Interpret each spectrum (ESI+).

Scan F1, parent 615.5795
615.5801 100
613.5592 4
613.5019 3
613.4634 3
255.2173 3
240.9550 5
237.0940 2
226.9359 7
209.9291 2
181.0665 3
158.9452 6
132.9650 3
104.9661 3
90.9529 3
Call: Reads as inorganic or metal-containing ion. tR 8.9 min.

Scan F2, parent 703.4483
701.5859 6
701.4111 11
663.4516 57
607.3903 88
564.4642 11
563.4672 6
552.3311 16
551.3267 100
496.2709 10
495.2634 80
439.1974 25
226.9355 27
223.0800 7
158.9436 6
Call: Tentative composition C42H65NaO5P+. tR 8.5 min.
Annotated peaks: 495.2634 = C28H41NaO4P+ | 496.2709 = C28H42NaO4P+•

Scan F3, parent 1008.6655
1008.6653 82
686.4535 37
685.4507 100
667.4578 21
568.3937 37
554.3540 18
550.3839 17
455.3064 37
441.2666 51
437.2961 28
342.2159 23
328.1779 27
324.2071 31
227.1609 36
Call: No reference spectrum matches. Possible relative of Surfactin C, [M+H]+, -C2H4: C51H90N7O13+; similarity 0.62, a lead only. No confident formula. tR 6.0 min.

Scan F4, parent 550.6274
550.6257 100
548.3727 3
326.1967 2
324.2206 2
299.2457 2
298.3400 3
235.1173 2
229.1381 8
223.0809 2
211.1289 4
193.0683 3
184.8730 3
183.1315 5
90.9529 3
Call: Reads as inorganic or metal-containing ion. A better scan would help confirm this. tR 7.1 min.

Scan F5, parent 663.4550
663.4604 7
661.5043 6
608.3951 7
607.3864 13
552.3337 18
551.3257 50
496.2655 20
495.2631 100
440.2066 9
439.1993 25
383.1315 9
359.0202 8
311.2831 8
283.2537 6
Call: The ion is C42H64O4P+. A better scan would help confirm this. tR 6.9 min.

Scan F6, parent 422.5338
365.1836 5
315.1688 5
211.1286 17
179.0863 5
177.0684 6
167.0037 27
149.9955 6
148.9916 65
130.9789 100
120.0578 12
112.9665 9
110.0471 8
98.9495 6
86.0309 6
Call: Reads as inorganic or metal-containing ion. tR 5.1 min.

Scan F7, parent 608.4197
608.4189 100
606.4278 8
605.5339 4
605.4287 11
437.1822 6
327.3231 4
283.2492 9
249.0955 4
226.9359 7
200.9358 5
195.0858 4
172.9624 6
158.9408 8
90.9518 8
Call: Tentative composition C31H64NO6P2+. A better scan would help confirm this. tR 7.9 min.

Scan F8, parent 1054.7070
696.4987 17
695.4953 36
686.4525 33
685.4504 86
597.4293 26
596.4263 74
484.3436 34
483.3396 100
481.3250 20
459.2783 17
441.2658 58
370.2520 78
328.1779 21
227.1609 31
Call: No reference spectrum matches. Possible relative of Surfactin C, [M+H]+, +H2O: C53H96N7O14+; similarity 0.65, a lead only. No confident formula. tR 5.8 min.

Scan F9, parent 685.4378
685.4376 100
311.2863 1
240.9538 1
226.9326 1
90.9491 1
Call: Tentative composition C42H63NaO4P+. This ion alone may not settle the call. tR 8.9 min.

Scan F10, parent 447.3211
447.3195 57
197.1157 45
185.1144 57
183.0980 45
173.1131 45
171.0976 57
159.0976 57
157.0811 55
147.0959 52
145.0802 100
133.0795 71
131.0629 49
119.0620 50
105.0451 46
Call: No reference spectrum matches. No confident formula. By mass alone: 105.0451 C6H5N2+. tR 5.4 min.

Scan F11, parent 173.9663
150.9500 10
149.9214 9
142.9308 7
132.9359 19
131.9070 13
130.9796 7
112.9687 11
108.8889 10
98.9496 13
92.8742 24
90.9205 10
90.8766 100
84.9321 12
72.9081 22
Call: Reads as inorganic or metal-containing ion. tR 9.5 min.

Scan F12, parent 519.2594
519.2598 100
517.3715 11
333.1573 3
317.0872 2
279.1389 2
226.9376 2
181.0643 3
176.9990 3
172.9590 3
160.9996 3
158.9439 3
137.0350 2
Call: Tentative composition C27H34F3N4O3+. A better scan would help confirm this. tR 8.2 min.

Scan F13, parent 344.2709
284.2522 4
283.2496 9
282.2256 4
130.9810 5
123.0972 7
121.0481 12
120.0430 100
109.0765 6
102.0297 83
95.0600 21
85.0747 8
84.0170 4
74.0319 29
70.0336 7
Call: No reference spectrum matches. No confident formula. By mass alone: 109.0765 C6H9N2+, 95.0600 C5H7N2+. tR 5.3 min.

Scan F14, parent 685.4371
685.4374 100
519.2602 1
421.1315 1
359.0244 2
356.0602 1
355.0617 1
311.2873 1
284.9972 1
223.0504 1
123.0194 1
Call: The ion is C42H63NaO4P+. This ion alone may not settle the call. tR 6.9 min.

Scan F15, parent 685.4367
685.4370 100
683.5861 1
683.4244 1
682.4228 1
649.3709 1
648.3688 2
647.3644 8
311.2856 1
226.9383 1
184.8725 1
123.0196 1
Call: Tentative composition C42H63NaO4P+. This ion alone may not settle the call. tR 7.8 min.

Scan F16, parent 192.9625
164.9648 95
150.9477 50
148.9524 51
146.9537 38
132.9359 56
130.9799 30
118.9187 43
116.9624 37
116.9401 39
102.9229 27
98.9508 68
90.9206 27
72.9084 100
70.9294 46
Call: Reads as inorganic or metal-containing ion. tR 9.5 min.

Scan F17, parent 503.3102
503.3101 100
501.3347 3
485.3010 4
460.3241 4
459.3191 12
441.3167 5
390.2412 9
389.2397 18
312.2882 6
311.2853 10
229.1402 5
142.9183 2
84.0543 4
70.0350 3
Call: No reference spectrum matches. Candidate ion formulas, none certain: C21H48N2O9P+ (score 0.31, explains 46%). Neutral losses: CO2 to 459.3191. tR 5.6 min.

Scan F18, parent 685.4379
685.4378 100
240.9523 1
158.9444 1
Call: Tentative composition C42H63NaO4P+. This ion alone may not settle the call. tR 8.9 min.

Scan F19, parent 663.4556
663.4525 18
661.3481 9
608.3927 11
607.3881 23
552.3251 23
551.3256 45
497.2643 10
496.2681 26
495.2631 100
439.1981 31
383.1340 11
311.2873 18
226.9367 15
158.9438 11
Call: The ion is C42H64O4P+. A better scan would help confirm this. tR 8.5 min.

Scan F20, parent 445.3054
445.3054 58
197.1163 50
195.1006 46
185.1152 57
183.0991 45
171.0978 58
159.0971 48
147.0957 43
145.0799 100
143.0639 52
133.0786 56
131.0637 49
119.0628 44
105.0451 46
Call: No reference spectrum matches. No confident formula. By mass alone: 105.0451 C6H5N2+. tR 4.7 min.

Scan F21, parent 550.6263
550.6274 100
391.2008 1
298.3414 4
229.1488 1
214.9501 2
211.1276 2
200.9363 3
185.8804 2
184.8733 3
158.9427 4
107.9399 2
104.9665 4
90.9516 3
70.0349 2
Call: Reads as inorganic or metal-containing ion. tR 9.2 min.

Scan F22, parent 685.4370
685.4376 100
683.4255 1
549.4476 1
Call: The ion is C42H63NaO4P+. This ion alone may not settle the call. tR 8.2 min.

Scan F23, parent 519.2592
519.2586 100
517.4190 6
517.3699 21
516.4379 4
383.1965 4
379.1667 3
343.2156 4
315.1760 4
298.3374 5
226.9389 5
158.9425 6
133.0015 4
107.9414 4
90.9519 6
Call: Tentative composition C27H34F3N4O3+. A better scan would help confirm this. tR 8.9 min.

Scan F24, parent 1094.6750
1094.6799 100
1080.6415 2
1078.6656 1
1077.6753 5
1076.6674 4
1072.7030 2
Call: Tentative composition C58H92N7O13+. A better scan would help confirm this. tR 6.5 min.
Annotated peaks: 1076.6674 = C58H90N7O12+ loss of H2O | 1077.6753 = C58H91N7O12+• | 1094.6799 = C58H92N7O13+ (precursor)
Possible structures for C58H91N7O13 [M+H]+ (probability): CNCC(CC(c1c[nH]cn1)C1NC(=O)C2(CCCC2)C1CC1C(O)C(OC2OCC(O)C(O)C2O)C(C)(CO)C2CCC3(C)C(CC=C4C5CC(C)(CO)CCC5(C(=O)O)C(CO)C(Cc5cnc[nH]5)C43C)C12C)C(N)O: 11% | not listed: 89%

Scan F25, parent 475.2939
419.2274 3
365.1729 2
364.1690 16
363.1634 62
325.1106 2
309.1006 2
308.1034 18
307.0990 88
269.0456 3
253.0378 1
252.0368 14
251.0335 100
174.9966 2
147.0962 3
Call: Tentative composition C26H35N8O+. This ion alone may not settle the call. Much of the strong signal is not assigned to this ion. tR 5.7 min.

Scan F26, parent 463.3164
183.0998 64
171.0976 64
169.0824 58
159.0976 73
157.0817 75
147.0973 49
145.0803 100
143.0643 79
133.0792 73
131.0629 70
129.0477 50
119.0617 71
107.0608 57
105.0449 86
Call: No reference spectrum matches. No confident formula. By mass alone: 107.0608 C6H7N2+, 105.0449 C6H5N2+. tR 4.9 min.

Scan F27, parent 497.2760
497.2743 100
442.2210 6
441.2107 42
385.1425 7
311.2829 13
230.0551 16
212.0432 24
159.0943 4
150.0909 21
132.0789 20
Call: Tentative composition C27H37N4O5+. A better scan would help confirm this. tR 5.7 min.
Annotated peaks: 150.0909 = C9H12NO+ | 212.0432 = C8H8N2O5+• | 230.0551 = C11H8N3O3+ | 442.2210 = C23H30N4O5+• | 497.2743 = C27H37N4O5+ (precursor)

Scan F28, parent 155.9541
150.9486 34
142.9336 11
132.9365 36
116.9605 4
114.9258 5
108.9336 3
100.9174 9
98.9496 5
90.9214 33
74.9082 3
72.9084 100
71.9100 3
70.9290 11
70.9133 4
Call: Reads as inorganic or metal-containing ion. tR 9.5 min.

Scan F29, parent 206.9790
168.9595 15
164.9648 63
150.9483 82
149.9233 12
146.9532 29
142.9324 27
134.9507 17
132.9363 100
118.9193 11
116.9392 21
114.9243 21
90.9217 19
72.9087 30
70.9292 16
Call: Reads as inorganic or metal-containing ion. tR 9.5 min.

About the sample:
Organism listed for the study: Skin microbe isolates
Acquired on: impact HD
Preparation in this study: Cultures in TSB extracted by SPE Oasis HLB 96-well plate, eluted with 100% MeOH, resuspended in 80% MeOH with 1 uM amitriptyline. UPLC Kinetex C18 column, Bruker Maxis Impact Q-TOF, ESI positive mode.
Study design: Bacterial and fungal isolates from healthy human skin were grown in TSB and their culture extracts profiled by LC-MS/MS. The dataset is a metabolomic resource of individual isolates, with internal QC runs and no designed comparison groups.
Extract: SPE HLB, 100% MeOH elution
Material: culture extract of skin isolate
Setting: human skin isolate
Medium: TSB
Project: Human Skin Microbiome Isolates
Accession: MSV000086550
